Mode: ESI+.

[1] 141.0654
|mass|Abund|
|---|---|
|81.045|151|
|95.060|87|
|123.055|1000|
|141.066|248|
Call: Tentatively imidazole propionate, O=C(O)CCc1c[nH]cn1 (C6H8N2O2, [M+H]+). (p = 0.53). It comes off at 0.7 min.
Chance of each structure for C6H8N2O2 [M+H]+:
- imidazole propionate, O=C(O)CCc1c[nH]cn1: 53%
- 2-(1,2-dihydropyrazin-2-yl)acetic acid, O=C(O)CC1C=NC=CN1: 5%
- none of these: 42%
Fragment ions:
- 141.066 C6H9N2O2+ precursor
- 123.055 C6H7N2O+ (loss of H2O)
- 95.060 C5H7N2+ (loss of CH2O2)
- 81.045 C4H5N2+ (loss of C2H4O2)

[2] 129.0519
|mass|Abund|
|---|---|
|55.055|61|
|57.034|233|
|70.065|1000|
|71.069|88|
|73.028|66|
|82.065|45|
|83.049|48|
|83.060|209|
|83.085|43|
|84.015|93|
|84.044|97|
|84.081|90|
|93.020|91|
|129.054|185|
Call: By mass alone: 84.044 C4H6NO+, 83.060 C4H7N2+, 73.028 C3H5O2+, 57.034 C3H5O+. It comes off at 0.7 min.

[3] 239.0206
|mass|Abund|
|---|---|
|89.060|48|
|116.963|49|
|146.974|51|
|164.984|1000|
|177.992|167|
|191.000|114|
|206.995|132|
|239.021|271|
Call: Reads as iron adduct ion (FeC6H15O6+). (p = 0.93). It comes off at 0.7 min.

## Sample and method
Sample origin: Panthera leo
Mass spectrometer: Q Exactive
Method: LC-MS/MS, Q Exactive, DDA
Material: feces
Extract: 50% methanol
Project: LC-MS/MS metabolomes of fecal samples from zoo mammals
Keywords: Feces
